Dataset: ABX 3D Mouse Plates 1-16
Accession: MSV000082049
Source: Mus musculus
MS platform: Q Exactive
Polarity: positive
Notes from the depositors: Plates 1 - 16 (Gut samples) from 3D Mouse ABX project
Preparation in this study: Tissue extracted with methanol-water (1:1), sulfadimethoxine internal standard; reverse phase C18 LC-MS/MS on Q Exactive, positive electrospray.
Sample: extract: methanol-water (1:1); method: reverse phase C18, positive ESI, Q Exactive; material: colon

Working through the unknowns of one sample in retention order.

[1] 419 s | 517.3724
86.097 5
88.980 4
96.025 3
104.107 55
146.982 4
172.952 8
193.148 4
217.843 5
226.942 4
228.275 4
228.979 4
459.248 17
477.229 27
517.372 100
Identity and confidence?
The ion is C26H54NaO8+. Another ion of the same compound would help confirm this.

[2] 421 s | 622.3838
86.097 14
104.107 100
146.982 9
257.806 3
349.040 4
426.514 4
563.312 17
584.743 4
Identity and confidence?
Tentatively the lipid LPC 24:4 (C32H58NO7P, [M+Na]+).
Peaks: 86.097 C5H12N+ | 104.107 C5H14NO+ | 146.982 C2H5NaO4P+ | 563.312 C29H49NaO7P+ (C3H9N lost)

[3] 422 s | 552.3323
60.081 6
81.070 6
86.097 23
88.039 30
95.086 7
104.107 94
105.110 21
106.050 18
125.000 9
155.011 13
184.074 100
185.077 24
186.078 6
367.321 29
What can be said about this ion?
Tentatively the lipid LPS 20:1 (C26H50NO9P, [M+H]+).
Peaks: 60.081 C3H10N+ | 81.070 C6H9+ | 86.097 C5H12N+ | 88.039 C3H6NO2+ | 95.086 C7H11+ | 104.107 C5H14NO+ | 106.050 C3H8NO3+ | 125.000 C2H6O4P+ | 155.011 C3H8O5P+ | 184.074 C5H15NO4P+ | 367.321 C23H43O3+

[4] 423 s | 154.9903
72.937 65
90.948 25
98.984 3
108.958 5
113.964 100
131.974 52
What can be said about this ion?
Reads as inorganic or metal-containing ion.

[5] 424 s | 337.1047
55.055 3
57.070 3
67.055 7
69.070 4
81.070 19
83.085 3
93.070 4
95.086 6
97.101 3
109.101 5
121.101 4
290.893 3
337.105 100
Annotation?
Likely formula C18H18O5 ([M+Na]+, ion C18H18NaO5+).
Peaks: 55.055 C4H7+ | 57.070 C4H9+ | 67.055 C5H7+ | 69.070 C5H9+ | 81.070 C6H9+ | 83.085 C6H11+ | 93.070 C7H9+ | 95.086 C7H11+ | 97.101 C7H13+ | 109.101 C8H13+ | 121.101 C9H13+ | 337.105 C18H18NaO5+ (precursor)

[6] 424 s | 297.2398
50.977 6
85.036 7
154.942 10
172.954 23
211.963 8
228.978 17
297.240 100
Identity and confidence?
Reads as inorganic or metal-containing ion. A better scan would help confirm this.

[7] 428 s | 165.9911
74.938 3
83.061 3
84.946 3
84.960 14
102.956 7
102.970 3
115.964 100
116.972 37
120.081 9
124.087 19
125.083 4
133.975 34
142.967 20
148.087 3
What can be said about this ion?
Reads as inorganic or metal-containing ion.

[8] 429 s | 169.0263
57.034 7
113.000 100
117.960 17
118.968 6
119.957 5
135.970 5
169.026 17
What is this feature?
Likely formula C4H9O5P ([M+H]+, ion C4H10O5P+). A better scan would help confirm this.
Chance of each structure for C4H9O5P [M+H]+: methyl oxiran-2-ylmethyl hydrogen phosphate, COP(=O)(O)OCC1CO1, p=0.12 | COP1(=O)OCC(O)CO1, p=0.03 | not listed, p=0.85
Peaks: 57.034 C3H5O+ | 113.000 CH6O4P+ (C3H4O lost) | 169.026 C4H10O5P+ (precursor)

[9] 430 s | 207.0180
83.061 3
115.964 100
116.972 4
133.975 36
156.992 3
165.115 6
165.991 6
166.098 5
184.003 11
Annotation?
Reads as inorganic or metal-containing ion. A better scan would help confirm this.

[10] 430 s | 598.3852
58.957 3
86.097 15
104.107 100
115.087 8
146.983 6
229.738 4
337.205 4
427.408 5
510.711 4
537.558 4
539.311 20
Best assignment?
Likely the lipid PC O-22:2 (C30H58NO7P, [M+Na]+).
Peaks: 86.097 C5H12N+ | 104.107 C5H14NO+ | 146.983 C2H5NaO4P+ | 539.311 C27H49NaO7P+ (C3H9N lost)

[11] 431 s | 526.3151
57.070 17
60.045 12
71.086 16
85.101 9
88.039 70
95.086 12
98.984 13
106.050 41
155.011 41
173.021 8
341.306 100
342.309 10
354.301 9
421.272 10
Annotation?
Tentatively the lipid LPS 18:0 (C24H48NO9P, [M+H]+).
Peaks: 57.070 C4H9+ | 60.045 C2H6NO+ | 71.086 C5H11+ | 85.101 C6H13+ | 88.039 C3H6NO2+ | 95.086 C7H11+ | 98.984 H4O4P+ | 106.050 C3H8NO3+ | 155.011 C3H8O5P+ | 173.021 C3H10O6P+ | 341.306 C21H41O3+ | 354.301 C21H40NO3+ | 421.272 C21H42O6P+

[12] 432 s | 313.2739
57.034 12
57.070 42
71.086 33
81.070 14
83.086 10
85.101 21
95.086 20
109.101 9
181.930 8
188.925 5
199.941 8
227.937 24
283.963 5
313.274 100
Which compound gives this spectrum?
Likely the lipid MG 16:0 (C19H38O4, [M+H-H2O]+).
Peaks: 57.034 C3H5O+ | 57.070 C4H9+ | 71.086 C5H11+ | 81.070 C6H9+ | 83.086 C6H11+ | 85.101 C6H13+ | 95.086 C7H11+ | 109.101 C8H13+ | 313.274 C19H37O3+ (precursor)

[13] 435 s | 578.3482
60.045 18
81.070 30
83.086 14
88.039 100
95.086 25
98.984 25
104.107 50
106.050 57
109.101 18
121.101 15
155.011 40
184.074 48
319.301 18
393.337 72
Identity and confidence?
Tentatively the lipid LPS 22:2 (C28H52NO9P, [M+H]+).
Peaks: 60.045 C2H6NO+ | 81.070 C6H9+ | 83.086 C6H11+ | 88.039 C3H6NO2+ | 95.086 C7H11+ | 98.984 H4O4P+ | 104.107 C5H14NO+ | 106.050 C3H8NO3+ | 109.101 C8H13+ | 121.101 C9H13+ | 155.011 C3H8O5P+ | 184.074 C5H15NO4P+ | 319.301 C22H39O+ | 393.337 C25H45O3+

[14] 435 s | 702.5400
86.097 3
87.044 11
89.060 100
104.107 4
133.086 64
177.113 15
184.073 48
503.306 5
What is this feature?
Small ions: 133.086 C6H13O3+, 89.060 C4H9O2+, 87.044 C4H7O2+. Often a marker: 133.086 (polyethylene glycol unit), 89.060 (polyethylene glycol unit); isomers are possible.

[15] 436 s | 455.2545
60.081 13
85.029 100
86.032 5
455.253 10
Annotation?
Formula candidates: C26H35N2O5+ 0.55. Under C26H35N2O5+: fragments: 85.029 C4H5O2+, 60.081 C3H10N+.

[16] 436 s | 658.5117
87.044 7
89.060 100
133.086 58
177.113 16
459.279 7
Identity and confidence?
Likely formula C33H68O11 ([M+NH4]+, ion C33H72NO11+).
Chance of each structure for C33H68O11 [M+NH4]+: C13-Alcohol-10-ethoxylate, CCCCCCCCCCCCCOCCOCCOCCOCCOCCOCCOCCOCCOCCOCCO, p=0.23 | CCCCCCCCCCCC(C)OCCOCCOCCOCCOCCOCCOCCOCCOCCOCCO, p=0.20 | CC(C)CCCCCCCCCCOCCOCCOCCOCCOCCOCCOCCOCCOCCOCCO, p=0.05 | not listed, p=0.52
Peaks: 87.044 C4H7O2+ | 89.060 C4H9O2+ | 133.086 C6H13O3+ | 177.113 C8H17O4+ | 459.279 C20H43O11+

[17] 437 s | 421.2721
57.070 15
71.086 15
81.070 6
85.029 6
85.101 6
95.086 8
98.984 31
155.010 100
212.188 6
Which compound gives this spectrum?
Best ion formula, uncertain: C21H42O6P+.
Chance of each structure for C21H41O6P [M+H]+: CPA(18:0/0:0), CCCCCCCCCCCCCCCCCC(=O)OCC1COP(=O)(O)O1, p=0.41 | not listed, p=0.59
Peaks: 57.070 C4H9+ | 71.086 C5H11+ | 81.070 C6H9+ | 85.029 C4H5O2+ | 85.101 C6H13+ | 95.086 C7H11+ | 98.984 H4O4P+ | 155.010 C3H8O5P+

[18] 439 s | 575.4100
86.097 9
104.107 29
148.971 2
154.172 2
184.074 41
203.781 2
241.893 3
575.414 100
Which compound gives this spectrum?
Small ions: 104.107 C5H14NO+, 86.097 C5H12N+. Often a marker: 104.107 (choline); isomers are possible.

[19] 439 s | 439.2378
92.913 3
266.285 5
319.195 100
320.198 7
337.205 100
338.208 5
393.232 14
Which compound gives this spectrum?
Mass differences fit CH2O2 to 393.232. Formula candidates: C21H35N4O4S+ 0.51. If right, neutral C21H34N4O4S, [M+H]+. Under C21H35N4O4S+: fragment formulas: 393.232 C20H33N4O2S+, 337.205 C17H29N4OS+.

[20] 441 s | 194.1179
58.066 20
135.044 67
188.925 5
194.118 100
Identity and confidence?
Tentatively (4-carboxyphenyl)methyl-trimethylazanium, C[N+](C)(C)Cc1ccc(C(=O)O)cc1 (C11H16NO2, [M]+).
Chance of each structure for C11H16NO2 [M]+: (4-carboxyphenyl)methyl-trimethylazanium, C[N+](C)(C)Cc1ccc(C(=O)O)cc1, p=0.58 | (3-carboxyphenyl)methyl-trimethylazanium, C[N+](C)(C)Cc1cccc(C(=O)O)c1, p=0.06 | not listed, p=0.36
Peaks: 58.066 C3H8N+ | 135.044 C8H7O2+ (C3H9N lost) | 194.118 C11H16NO2+ (precursor)

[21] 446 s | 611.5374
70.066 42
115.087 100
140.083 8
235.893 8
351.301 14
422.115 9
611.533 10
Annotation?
Best ion formula, uncertain: C36H71N2O5+.
Peaks: 70.066 C4H8N+ | 115.087 C5H11N2O+ | 351.301 C21H39N2O2+ | 611.533 C36H71N2O5+ (precursor)

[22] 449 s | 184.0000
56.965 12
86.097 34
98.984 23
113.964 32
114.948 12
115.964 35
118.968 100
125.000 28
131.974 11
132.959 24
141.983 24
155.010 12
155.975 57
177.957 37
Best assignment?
Reads as inorganic or metal-containing ion.

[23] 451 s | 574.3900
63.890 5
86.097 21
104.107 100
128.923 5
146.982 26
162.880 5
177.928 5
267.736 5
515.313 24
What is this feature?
Small ions: 104.107 C5H14NO+, 86.097 C5H12N+. Often a marker: 104.107 (choline), 86.097 (leucine or isoleucine immonium); isomers are possible. Formula candidates: C37H52NO4+ 0.14.

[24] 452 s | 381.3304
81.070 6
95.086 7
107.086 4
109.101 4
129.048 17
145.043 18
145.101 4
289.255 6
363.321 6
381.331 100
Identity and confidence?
Mass differences fit H2O to 363.321. Small ions: 145.101 C11H13+, 109.101 C8H13+, 107.086 C8H11+, 95.086 C7H11+, 81.070 C6H9+.

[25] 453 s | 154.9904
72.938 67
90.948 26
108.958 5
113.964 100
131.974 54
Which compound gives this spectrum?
Reads as inorganic or metal-containing ion.

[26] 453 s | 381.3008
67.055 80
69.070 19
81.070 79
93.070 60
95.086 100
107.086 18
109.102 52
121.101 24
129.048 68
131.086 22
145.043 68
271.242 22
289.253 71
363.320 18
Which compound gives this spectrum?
Likely formula C23H40O4 ([M+H]+, ion C23H41O4+).
Peaks: 67.055 C5H7+ | 69.070 C5H9+ | 81.070 C6H9+ | 93.070 C7H9+ | 95.086 C7H11+ | 107.086 C8H11+ | 109.102 C8H13+ | 121.101 C9H13+ | 131.086 C10H11+ | 271.242 C20H31+ | 289.253 C20H33O+ (C3H8O3 lost)

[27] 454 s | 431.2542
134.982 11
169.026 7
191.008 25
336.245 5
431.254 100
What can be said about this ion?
Best ion formula, uncertain: C24H35N2O5+. A better scan would help confirm this.

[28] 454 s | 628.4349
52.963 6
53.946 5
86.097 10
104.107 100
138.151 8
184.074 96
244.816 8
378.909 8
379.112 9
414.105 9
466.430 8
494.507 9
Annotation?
Tentatively the lipid LPC 26:4 (C34H62NO7P, [M+H]+). A better scan would help confirm this.
Peaks: 86.097 C5H12N+ | 104.107 C5H14NO+ | 184.074 C5H15NO4P+

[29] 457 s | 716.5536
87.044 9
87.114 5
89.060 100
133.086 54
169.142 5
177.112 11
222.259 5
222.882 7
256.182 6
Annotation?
Likely formula C36H74O12 ([M+NH4]+, ion C36H78NO12+).
Chance of each structure for C36H74O12 [M+NH4]+: CCCCCCCCCCCCCCOCCOCCOCCOCCOCCOCCOCCOCCOCCOCCOCCO, p=0.46 | not listed, p=0.54
Peaks: 87.044 C4H7O2+ | 89.060 C4H9O2+ | 133.086 C6H13O3+ | 177.112 C8H17O4+
